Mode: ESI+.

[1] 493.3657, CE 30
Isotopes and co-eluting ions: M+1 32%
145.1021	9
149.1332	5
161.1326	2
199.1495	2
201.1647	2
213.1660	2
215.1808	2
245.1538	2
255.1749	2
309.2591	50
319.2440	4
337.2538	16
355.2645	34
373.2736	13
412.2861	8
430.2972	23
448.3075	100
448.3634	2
C28H49N2O5+; most likely C28H45NO5 as [M+NH4]+. No structure assigned. (p = 0.81). It comes off at 0.5 min.
Peak formulas, by exact mass: 145.1021 C11H13+; 149.1332 C11H17+; 412.2861 C26H38NO3+ (C2H11NO2 lost); 430.2972 C26H40NO4+ (C2H9NO lost); 448.3075 C26H42NO5+ (C2H7N lost)

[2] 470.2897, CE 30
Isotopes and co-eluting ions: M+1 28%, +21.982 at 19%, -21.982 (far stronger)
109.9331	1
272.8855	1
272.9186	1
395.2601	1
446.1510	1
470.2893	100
Composition C26H41NNaO5+; not identified further. Another ion of the same compound would help confirm this. It comes off at 0.6 min.

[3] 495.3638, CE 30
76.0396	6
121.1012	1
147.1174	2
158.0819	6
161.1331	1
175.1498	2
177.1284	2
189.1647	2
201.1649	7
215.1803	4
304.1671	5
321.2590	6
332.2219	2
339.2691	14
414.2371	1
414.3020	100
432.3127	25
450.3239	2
By mass alone: 158.0819 C7H12NO3+, 76.0396 C2H6NO2+. The spectrum may be mixed. It comes off at 0.6 min.

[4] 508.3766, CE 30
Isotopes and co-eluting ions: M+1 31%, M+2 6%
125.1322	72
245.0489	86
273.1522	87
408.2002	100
Composition C28H50N3O5+; not identified further. Another ion of the same compound would help confirm this. It comes off at 0.6 min.

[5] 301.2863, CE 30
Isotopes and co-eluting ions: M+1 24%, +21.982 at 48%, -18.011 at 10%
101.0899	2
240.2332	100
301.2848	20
Ion formula probably C17H37N2O2+. (p = 0.73). It comes off at 0.7 min.
Chance of each structure for C17H36N2O2 [M+H]+: lauramidopropyl dimethylamine oxide, CCCCCCCCCCCC(=O)NCCC[N+](C)(C)[O-]: 0.34; N-[2-(2-hydroxyethylamino)ethyl]tridecanamide, CCCCCCCCCCCCC(=O)NCCNCCO: 0.04; something else: 0.62
Peak formulas, by exact mass: 240.2332 C15H30NO+ (C2H7NO lost); 301.2848 C17H37N2O2+ precursor

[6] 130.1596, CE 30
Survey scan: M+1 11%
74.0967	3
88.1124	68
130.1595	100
Composition C8H20N+; not identified further. (p = 1.00). It comes off at 0.8 min.
Peak formulas, by exact mass: 74.0967 C4H12N+ (C4H8 lost); 88.1124 C5H14N+ (C3H6 lost); 130.1595 C8H20N+ precursor

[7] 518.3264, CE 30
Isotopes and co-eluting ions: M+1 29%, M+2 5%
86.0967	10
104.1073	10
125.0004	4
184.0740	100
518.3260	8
C26H49NO7P+; most likely C26H48NO7P as [M+H]+. No structure assigned. (p = 0.89). It comes off at 0.9 min.
Peak formulas, by exact mass: 86.0967 C5H12N+; 104.1073 C5H14NO+; 125.0004 C2H6O4P+; 184.0740 C5H15NO4P+; 518.3260 C26H49NO7P+ precursor

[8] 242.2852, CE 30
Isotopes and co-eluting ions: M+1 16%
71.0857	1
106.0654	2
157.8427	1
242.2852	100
Composition C16H36N+; not identified further. It comes off at 1.2 min.

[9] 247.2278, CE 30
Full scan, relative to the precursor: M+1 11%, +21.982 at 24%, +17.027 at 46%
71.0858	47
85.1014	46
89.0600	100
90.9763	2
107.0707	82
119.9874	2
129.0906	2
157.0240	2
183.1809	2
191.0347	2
[M+H]+ of C14H30O3; a weak lead is 2-(2-decoxyethoxy)ethanol, CCCCCCCCCCOCCOCCO or something close to it. Class: Organooxygen compounds. (p = 0.68). It comes off at 1.3 min.
Chance of each structure for C14H30O3 [M+H]+: 2-(2-decoxyethoxy)ethanol, CCCCCCCCCCOCCOCCO: 0.68; something else: 0.32
Peak formulas, by exact mass: 71.0858 C5H11+; 85.1014 C6H13+; 107.0707 C4H11O3+

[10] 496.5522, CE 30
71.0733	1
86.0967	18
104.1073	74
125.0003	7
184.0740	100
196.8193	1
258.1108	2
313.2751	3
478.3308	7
By mass alone: 104.1073 C5H14NO+, 86.0967 C5H12N+. Often a marker: 104.1073 (choline); isomers are possible. The spectrum may be mixed. It comes off at 1.4 min.

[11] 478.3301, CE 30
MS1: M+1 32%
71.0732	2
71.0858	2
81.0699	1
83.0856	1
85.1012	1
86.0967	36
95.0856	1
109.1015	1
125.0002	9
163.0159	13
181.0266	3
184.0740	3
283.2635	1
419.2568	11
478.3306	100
Likely the lipid LPC 16:0 (C24H50NO7P, [M+H-H2O]+). (p = 0.82). It comes off at 1.5 min.
Peak formulas, by exact mass: 71.0858 C5H11+; 85.1012 C6H13+; 86.0967 C5H12N+; 125.0002 C2H6O4P+; 163.0159 C5H8O4P+; 181.0266 C5H10O5P+; 184.0740 C5H15NO4P+; 419.2568 C21H40O6P+ (C3H9N lost); 478.3306 C24H49NO6P+ precursor

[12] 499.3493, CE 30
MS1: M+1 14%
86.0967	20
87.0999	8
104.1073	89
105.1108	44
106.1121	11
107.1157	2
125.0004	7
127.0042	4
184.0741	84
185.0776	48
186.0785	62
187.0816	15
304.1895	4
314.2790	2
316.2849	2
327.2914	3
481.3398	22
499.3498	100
By mass alone: 104.1073 C5H14NO+, 86.0967 C5H12N+. Often a marker: 104.1073 (choline); isomers are possible. It comes off at 1.5 min.

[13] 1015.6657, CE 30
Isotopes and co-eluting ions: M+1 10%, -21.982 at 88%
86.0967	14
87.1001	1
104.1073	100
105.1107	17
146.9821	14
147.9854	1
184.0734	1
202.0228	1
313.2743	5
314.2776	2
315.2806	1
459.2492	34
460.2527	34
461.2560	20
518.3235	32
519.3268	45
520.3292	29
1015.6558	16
Ion formula probably C48H100N2NaO14P2+. The selected precursor is its M+2 isotope peak. (p = 0.71). It comes off at 1.5 min.

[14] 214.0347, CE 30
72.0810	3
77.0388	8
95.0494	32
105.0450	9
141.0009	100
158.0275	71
No confident match or formula. The spectrum may be mixed. It comes off at 1.5 min.

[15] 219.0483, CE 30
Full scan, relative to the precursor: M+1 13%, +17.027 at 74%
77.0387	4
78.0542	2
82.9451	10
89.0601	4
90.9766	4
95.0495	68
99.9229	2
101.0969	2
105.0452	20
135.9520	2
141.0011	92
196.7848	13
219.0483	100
Likely Diphenylsulfone, O=S(=O)(c1ccccc1)c1ccccc1 (C12H10O2S, [M+H]+). Class: Benzene and substituted derivatives. (p = 0.88). It comes off at 1.5 min.
Chance of each structure for C12H10O2S [M+H]+: Diphenylsulfone, O=S(=O)(c1ccccc1)c1ccccc1: 0.88; something else: 0.12
Peak formulas, by exact mass: 77.0387 C6H5+ phenyl; 95.0495 C6H7O+; 141.0011 C6H5O2S+ (C6H6 lost); 219.0483 C12H11O2S+ precursor

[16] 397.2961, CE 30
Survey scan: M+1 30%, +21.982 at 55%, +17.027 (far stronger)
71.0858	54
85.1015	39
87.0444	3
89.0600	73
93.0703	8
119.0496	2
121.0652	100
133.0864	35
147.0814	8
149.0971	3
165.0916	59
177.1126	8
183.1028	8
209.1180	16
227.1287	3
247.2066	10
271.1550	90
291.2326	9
[M+H]+ of C23H40O5; a weak lead is nonoxynol 4, CCCCCCCCCc1ccc(OCCOCCOCCOCCO)cc1 or something close to it. (p = 0.51). It comes off at 1.6 min.
Chance of each structure for C23H40O5 [M+H]+: CCCCCCC(C)(C)c1ccc(OCCOCCOCCOCCO)cc1: 0.25; nonoxynol 4, CCCCCCCCCc1ccc(OCCOCCOCCOCCO)cc1: 0.19; something else: 0.56
Peak formulas, by exact mass: 71.0858 C5H11+; 85.1015 C6H13+; 93.0703 C7H9+; 121.0652 C8H9O+; 147.0814 C10H11O+; 165.0916 C10H13O2+; 183.1028 C10H15O3+; 209.1180 C12H17O3+; 247.2066 C17H27O+; 271.1550 C14H23O5+; 291.2326 C19H31O2+

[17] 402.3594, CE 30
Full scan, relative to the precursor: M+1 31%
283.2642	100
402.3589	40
Composition C23H48NO4+; not identified further. A better scan would help confirm this. (p = 0.95). It comes off at 1.8 min.
Peak formulas, by exact mass: 283.2642 C18H35O2+; 402.3589 C23H48NO4+ precursor

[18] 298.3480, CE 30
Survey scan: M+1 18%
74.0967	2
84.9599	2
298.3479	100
Composition C20H44N+; not identified further. (p = 1.00). It comes off at 1.8 min.
Peak formulas, by exact mass: 74.0967 C4H12N+; 298.3479 C20H44N+ precursor

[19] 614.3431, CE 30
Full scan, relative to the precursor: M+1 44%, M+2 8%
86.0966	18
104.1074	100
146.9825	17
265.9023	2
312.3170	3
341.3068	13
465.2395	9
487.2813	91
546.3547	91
By mass alone: 104.1074 C5H14NO+, 86.0966 C5H12N+. Often a marker: 104.1074 (choline), 86.0966 (leucine or isoleucine immonium); isomers are possible. It comes off at 2.2 min.

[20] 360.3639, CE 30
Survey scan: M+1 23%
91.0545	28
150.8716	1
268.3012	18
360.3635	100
[M]+ of C25H46N; probably Cetalkonium, CCCCCCCCCCCCCCCC[N+](C)(C)Cc1ccccc1 or a near isomer. (p = 0.83). It comes off at 2.3 min.
Chance of each structure for C25H46N [M]+: Cetalkonium, CCCCCCCCCCCCCCCC[N+](C)(C)Cc1ccccc1: 0.29; something else: 0.71
Peak formulas, by exact mass: 91.0545 C7H7+; 268.3012 C18H38N+ (C7H8 lost); 360.3635 C25H46N+ precursor

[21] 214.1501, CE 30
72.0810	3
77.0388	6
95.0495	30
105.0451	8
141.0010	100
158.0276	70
Not annotated. The spectrum may be mixed. It comes off at 2.3 min.

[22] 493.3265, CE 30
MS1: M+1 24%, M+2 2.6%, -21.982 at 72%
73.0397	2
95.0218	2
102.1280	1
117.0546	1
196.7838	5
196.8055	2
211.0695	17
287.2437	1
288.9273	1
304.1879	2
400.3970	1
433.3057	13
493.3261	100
C25H46N2NaO6+; most likely C25H46N2O6 as [M+Na]+. No structure assigned. (p = 0.84). It comes off at 2.9 min.
Peak formulas, by exact mass: 73.0397 C2H5N2O+; 95.0218 C2H4N2NaO+; 102.1280 C6H16N+; 117.0546 C5H9O3+; 211.0695 C7H12N2NaO4+; 433.3057 C23H42N2NaO4+ (C2H4O2 lost); 493.3261 C25H46N2NaO6+ precursor

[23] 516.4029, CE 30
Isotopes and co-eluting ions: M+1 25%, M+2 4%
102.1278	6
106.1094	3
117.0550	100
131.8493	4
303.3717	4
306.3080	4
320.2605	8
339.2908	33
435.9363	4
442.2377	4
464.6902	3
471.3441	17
Precursor loses C2H7N to 471.3441. By mass alone: 117.0550 C5H9O3+, 102.1278 C6H16N+. Tentative formulas, best first: C27H54N3O6+ (score 0.44, explains 58%). It comes off at 2.9 min.

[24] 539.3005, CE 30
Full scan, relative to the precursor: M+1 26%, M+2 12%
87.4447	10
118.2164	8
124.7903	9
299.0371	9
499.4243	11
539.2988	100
Composition C27H48KO8+; not identified further. Another ion of the same compound would help confirm this. It comes off at 3.0 min.

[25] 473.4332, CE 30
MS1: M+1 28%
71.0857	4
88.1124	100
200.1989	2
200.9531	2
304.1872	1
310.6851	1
Tentative formulas, best first: C27H57N2O4+ (score 0.84, explains 71%). If C27H57N2O4+: main product ions: 88.1124 C5H14N+, 71.0857 C5H11+. It comes off at 3.1 min.

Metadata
Species: Homo sapiens
Instrument: Thermo Q Exactive Plus Orbitrap
Method: CSH, positive mode
Time: time point 18
Material: jejunum lumen supernatant
Sample: factor: Time point 18
Title: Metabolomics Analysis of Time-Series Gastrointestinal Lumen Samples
